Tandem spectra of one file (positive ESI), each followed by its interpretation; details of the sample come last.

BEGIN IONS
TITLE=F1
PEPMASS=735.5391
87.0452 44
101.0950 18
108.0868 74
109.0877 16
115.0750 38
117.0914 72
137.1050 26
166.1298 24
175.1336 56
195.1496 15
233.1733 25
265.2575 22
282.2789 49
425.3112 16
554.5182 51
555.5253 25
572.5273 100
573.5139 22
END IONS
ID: Fragments with one fitting formula: 87.0452 C4H7O2+. Formula: undetermined. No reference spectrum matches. tR 494 s.

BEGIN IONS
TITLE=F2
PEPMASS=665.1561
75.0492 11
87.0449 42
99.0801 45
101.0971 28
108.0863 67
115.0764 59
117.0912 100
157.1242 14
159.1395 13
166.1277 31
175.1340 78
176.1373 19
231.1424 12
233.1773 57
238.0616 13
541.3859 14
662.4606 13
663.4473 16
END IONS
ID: Fragments with one fitting formula: 159.1395 C9H19O2+, 157.1242 C9H17O2+, 115.0764 C6H11O2+, 101.0971 C6H13O+, 87.0449 C4H7O2+. Formula: undetermined. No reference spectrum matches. tR 502 s.

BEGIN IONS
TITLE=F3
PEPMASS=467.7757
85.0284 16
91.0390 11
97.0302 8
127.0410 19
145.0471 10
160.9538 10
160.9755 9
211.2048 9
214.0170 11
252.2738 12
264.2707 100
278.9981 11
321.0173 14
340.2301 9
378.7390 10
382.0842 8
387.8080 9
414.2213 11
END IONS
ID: Fragments with one fitting formula: 91.0390 C3H7O3+, 85.0284 C4H5O2+. Formula: undetermined. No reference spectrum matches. tR 495 s.

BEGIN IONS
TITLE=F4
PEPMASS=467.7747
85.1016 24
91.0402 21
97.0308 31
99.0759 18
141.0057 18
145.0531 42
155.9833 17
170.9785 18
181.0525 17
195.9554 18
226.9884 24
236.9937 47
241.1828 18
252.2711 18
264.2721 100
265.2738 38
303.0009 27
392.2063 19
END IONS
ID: Fragments with one fitting formula: 91.0402 C3H7O3+, 85.1016 C6H13+. Formula: undetermined. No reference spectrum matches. tR 496 s.

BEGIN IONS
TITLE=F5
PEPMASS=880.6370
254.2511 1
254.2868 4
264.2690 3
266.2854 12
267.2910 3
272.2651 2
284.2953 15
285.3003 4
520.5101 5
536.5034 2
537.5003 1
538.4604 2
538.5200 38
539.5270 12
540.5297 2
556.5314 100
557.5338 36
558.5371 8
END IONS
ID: Best ion formula, uncertain: C46H90NO14+. This ion alone may not settle the call. tR 507 s.
Peak assignments: 556.5314 C34H70NO4+; 538.5200 C34H68NO3+; 520.5101 C34H66NO2+; 284.2953 C18H38NO+; 266.2854 C18H36N+; 254.2868 C17H36N+

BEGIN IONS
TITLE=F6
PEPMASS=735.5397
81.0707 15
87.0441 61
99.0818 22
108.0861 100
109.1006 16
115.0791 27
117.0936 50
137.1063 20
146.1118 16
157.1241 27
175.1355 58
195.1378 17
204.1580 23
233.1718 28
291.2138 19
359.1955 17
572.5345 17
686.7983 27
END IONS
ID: Fragments with one fitting formula: 157.1241 C9H17O2+, 99.0818 C6H11O+, 87.0441 C4H7O2+, 81.0707 C6H9+. Formula: undetermined. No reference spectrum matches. tR 502 s.

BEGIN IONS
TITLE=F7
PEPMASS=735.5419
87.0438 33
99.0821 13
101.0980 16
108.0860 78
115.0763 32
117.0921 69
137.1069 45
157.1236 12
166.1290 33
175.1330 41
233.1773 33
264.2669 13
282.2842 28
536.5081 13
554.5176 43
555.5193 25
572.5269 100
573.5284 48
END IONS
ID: Fragments with one fitting formula: 157.1236 C9H17O2+, 117.0921 C6H13O2+, 115.0763 C6H11O2+, 87.0438 C4H7O2+. Formula: undetermined. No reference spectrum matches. tR 497 s.

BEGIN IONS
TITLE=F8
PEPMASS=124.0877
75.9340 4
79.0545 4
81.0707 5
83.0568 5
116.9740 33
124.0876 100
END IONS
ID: Best ion formula, uncertain: C6H10N3+. tR 491 s.

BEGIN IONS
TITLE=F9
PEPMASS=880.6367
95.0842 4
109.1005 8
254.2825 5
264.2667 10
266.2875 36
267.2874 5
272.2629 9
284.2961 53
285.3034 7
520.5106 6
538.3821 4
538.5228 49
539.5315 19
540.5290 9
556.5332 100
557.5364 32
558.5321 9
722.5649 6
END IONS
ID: Best ion formula, uncertain: C46H90NO14+. This ion alone may not settle the call. tR 506 s.
Peak assignments: 556.5332 C34H70NO4+; 538.5228 C34H68NO3+; 520.5106 C34H66NO2+; 284.2961 C18H38NO+

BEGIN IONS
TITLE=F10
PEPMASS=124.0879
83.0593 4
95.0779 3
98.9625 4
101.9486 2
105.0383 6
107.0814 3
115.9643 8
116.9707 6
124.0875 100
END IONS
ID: Composition C6H10N3+; not identified further. A better scan would help confirm this. tR 491 s.

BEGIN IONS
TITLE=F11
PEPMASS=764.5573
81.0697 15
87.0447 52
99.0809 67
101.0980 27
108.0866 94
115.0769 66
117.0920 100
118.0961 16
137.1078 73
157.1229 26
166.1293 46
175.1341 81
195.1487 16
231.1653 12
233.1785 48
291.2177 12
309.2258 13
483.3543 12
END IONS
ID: Best ion formula, uncertain: C44H79NO7P+. A better scan would help confirm this. tR 509 s.
Peak assignments: 233.1785 C15H23NO+•; 175.1341 C9H19O3+; 157.1229 C9H17O2+; 117.0920 C6H13O2+; 115.0769 C6H11O2+; 99.0809 C6H11O+; 87.0447 C4H7O2+; 81.0697 C6H9+

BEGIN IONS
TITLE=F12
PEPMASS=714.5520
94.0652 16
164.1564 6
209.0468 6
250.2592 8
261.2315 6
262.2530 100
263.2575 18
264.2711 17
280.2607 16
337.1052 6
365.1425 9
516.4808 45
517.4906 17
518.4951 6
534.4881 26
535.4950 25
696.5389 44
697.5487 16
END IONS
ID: A weak lead: HexCer 34:2;O3, C40H75NO9, [M+H]+. tR 498 s.
Peak assignments: 697.5487 C40H75NO8+•; 534.4881 C34H64NO3+; 517.4906 C34H63NO2+•; 516.4808 C34H62NO2+; 264.2711 C18H34N+; 262.2530 C18H32N+; 209.0468 C10H9O5+; 94.0652 C6H8N+

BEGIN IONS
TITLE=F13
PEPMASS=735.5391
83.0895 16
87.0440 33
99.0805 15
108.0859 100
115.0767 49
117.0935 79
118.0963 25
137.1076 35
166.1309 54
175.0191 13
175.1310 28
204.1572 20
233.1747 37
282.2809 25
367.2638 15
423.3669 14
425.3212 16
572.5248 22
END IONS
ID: Fragments with one fitting formula: 137.1076 C8H13N2+, 115.0767 C6H11O2+, 87.0440 C4H7O2+. Formula: undetermined. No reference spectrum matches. tR 500 s.

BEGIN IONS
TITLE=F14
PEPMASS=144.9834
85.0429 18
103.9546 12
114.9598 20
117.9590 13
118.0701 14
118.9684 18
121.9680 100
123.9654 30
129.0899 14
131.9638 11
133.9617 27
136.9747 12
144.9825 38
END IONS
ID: Best ion formula, uncertain: C5H2N2NaS+. Some main peaks are unassigned, so the spectrum may be mixed. tR 503 s.

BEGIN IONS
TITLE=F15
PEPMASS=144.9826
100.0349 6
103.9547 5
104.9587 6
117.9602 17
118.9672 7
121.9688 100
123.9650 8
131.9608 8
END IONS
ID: Reads as inorganic or metal-containing ion. tR 505 s.

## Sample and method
Source: Homo sapiens
Mass spectrometer: maXis
Preparation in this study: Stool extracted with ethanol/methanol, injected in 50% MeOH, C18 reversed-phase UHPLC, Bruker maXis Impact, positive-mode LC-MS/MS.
Material: stool
Extract: ethanol extraction
Clinical group: rotavirus vaccine non-responder
Recent antibiotic use: Never
Study: CMI - UVA Fecal Metabolomics 10.11.2018
MassIVE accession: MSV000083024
